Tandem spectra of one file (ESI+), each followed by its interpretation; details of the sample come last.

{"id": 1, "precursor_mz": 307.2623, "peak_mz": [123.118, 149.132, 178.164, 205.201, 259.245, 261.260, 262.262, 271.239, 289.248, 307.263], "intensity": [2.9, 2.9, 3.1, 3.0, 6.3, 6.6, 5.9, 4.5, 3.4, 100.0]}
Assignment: Best ion formula, uncertain: C20H35O2+. Retention 462 s.

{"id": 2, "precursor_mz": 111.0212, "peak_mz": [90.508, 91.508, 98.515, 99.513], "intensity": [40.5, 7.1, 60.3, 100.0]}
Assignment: Best ion formula, uncertain: C2H8O3P+. This scan alone may not settle the call. Much of the strong signal is not assigned to this ion. Retention 471 s.

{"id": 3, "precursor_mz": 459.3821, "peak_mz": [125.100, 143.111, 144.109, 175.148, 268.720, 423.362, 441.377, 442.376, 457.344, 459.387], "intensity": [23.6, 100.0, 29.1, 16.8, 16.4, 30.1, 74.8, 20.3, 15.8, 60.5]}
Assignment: Best ion formula, uncertain: C30H51O3+. Much of the strong signal is not assigned to this ion. Retention 467 s.

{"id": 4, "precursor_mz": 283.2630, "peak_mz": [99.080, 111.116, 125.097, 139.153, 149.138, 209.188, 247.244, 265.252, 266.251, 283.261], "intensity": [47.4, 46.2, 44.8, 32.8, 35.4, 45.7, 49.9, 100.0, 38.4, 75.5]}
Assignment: The ion is C18H35O2+. Retention 468 s.

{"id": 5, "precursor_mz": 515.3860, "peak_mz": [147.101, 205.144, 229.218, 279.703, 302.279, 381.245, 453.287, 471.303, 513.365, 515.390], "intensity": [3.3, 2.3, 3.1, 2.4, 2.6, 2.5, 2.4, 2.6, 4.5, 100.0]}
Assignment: Best ion formula, uncertain: C27H56NaO7+. This ion alone may not settle the call. Retention 460 s.

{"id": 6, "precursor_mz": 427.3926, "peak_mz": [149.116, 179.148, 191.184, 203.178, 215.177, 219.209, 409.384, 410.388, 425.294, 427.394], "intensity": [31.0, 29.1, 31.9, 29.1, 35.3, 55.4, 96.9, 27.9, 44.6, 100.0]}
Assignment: The ion is C30H51O+. Retention 472 s.

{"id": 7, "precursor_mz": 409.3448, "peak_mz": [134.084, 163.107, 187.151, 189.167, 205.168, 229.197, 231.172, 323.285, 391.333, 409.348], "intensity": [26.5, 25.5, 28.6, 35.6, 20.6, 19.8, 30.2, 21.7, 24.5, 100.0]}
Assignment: Best ion formula, uncertain: C29H45O+. This scan alone may not settle the call. Much of the strong signal is not assigned to this ion. Retention 469 s.

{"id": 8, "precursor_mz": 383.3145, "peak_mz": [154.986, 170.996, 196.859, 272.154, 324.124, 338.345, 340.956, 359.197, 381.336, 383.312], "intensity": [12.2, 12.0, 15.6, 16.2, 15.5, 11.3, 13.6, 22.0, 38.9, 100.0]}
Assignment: The ion is C21H44NaO4+. This ion alone may not settle the call. Much of the strong signal is not assigned to this ion. Retention 467 s.

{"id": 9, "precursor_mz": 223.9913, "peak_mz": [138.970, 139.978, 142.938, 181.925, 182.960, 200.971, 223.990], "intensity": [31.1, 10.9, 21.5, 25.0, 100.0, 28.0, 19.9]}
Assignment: Reads as inorganic or metal-containing ion. Confidence 0.80. Retention 483 s.

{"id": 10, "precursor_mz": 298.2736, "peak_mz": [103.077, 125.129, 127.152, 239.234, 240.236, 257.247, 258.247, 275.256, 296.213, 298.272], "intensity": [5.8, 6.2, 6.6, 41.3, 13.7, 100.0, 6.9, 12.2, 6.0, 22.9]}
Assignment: Best ion formula, uncertain: C18H36NO2+. This scan alone may not settle the call. Confidence 0.88. Retention 460 s.
Peak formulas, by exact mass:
- 103.077 C5H11O2+ loss of C13H25N
- 239.234 C16H31O+ loss of C2H5NO
- 257.247 C16H33O2+ loss of C2H3N
- 298.272 C18H36NO2+ precursor

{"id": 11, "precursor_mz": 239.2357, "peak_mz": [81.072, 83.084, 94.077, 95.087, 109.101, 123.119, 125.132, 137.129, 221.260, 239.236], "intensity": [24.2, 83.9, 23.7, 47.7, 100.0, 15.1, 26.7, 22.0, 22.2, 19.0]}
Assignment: Best ion formula, uncertain: C16H31O+. Confidence 0.55. Retention 458 s.
Peak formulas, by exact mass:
- 83.084 C6H11+ loss of C10H20O
- 95.087 C7H11+ loss of C9H20O
- 109.101 C8H13+ loss of C8H18O
- 123.119 C9H15+ loss of C7H16O
- 125.132 C9H17+ loss of C7H14O
- 239.236 C16H31O+ precursor
Candidates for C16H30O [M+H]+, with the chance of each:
- Cyclohexadecanone, O=C1CCCCCCCCCCCCCCC1: 14%
- other: 86%

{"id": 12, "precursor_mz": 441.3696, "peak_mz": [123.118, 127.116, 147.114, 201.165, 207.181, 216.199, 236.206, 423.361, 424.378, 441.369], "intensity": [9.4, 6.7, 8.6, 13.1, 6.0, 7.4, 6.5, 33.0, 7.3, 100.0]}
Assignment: Best ion formula, uncertain: C30H49O2+. Retention 473 s.

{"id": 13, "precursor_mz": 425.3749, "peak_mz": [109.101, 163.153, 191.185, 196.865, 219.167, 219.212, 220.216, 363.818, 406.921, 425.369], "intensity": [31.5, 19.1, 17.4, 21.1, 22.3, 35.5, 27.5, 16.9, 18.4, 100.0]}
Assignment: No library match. Ranked ion formulas (unconfirmed): C25H49N2O3+ 0.60. Top candidate: [M+H]+ of C25H48N2O3. If C25H49N2O3+: fragment formulas: 219.212 C16H27+, 109.101 C8H13+. Retention 486 s.

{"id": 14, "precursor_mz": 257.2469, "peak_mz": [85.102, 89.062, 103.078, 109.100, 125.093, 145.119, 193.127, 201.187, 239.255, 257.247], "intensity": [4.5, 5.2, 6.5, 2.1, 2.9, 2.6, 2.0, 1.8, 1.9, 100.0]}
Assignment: The ion is C16H33O2+. Retention 459 s.

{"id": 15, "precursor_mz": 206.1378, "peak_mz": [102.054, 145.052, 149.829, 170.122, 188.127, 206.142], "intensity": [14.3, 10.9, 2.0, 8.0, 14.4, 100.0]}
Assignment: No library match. No confident formula. Precursor loses H2O to 188.127. Small ions: 102.054 C4H8NO2+. Retention 476 s.

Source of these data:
Organism: Homo sapiens
MS platform: maXis
Preparation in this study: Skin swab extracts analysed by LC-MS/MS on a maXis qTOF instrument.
Sample: material: skin swab extract
Project: skin swabs
